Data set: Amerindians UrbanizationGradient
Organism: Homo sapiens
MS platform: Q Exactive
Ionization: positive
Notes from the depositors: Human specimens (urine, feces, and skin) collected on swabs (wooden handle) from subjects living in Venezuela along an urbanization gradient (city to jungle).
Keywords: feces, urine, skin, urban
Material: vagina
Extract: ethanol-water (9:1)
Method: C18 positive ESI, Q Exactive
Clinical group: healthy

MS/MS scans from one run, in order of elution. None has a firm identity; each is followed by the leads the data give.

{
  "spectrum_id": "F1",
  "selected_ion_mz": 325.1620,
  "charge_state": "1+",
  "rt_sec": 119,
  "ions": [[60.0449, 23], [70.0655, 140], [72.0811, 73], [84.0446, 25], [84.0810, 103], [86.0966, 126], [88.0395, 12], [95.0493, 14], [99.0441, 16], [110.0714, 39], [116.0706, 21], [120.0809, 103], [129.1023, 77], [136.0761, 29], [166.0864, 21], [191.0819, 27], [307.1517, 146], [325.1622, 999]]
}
Neutral losses: H2O to 307.1517. Small ions: 136.0761 C8H10NO+, 120.0809 C8H10N+, 116.0706 C5H10NO2+, 88.0395 C3H6NO2+, 86.0966 C5H12N+, 84.0810 C5H10N+, 84.0446 C4H6NO+, 72.0811 C4H10N+, 70.0655 C4H8N+, 60.0449 C2H6NO+. Possible markers: 136.0761 (tyrosine immonium), 120.0809 (phenylalanine immonium), 86.0966 (leucine or isoleucine immonium). Ranked ion formulas (unconfirmed): C12H25N2O8+ (95% of fragment height). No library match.

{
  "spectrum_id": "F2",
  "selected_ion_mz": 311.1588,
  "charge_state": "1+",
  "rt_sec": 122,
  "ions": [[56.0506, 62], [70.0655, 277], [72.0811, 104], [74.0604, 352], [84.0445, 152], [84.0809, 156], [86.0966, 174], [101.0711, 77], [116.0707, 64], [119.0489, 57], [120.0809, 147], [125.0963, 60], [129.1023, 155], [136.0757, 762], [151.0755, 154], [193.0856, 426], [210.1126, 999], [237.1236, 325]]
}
Best ion formula, uncertain: C15H23N2O5+. Likely class: Carboxylic acids and derivatives. (p = 0.58).
Structure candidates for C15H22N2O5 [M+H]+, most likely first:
  CCOC(=O)C(Cc1ccc(O)cc1)NC(=O)C(N)C(C)O: 39%
  none of these: 61%
Peaks:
  237.1236 C12H17N2O3+ (loss of C3H6O2)
  210.1126 C11H16NO3+
  193.0856 C11H13O3+
  151.0755 C9H11O2+
  136.0757 C8H10NO+
  129.1023 C6H13N2O+
  120.0809 C8H10N+
  119.0489 C8H7O+
  116.0707 C5H10NO2+
  101.0711 C4H9N2O+
  86.0966 C5H12N+
  84.0809 C5H10N+
  84.0445 C4H6NO+
  74.0604 C3H8NO+
  72.0811 C4H10N+
  70.0655 C4H8N+

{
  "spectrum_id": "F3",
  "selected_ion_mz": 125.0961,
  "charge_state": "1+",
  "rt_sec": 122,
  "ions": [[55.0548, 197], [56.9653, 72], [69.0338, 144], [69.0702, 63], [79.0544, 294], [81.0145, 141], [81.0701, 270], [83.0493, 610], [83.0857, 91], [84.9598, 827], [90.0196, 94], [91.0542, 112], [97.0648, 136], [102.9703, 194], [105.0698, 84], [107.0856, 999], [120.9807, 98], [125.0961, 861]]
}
C8H13O+; most likely C8H12O as [M+H]+. No structure assigned. (p = 0.80).
Peaks:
  107.0856 C8H11+ (loss of H2O)
  97.0648 C6H9O+ (loss of C2H4)
  91.0542 C7H7+ (loss of CH6O)
  83.0857 C6H11+ (loss of C2H2O)
  83.0493 C5H7O+ (loss of C3H6)
  81.0701 C6H9+ (loss of C2H4O)
  79.0544 C6H7+ (loss of C2H6O)
  69.0702 C5H9+ (loss of C3H4O)
  69.0338 C4H5O+ (loss of C4H8)
  55.0548 C4H7+ (loss of C4H6O)
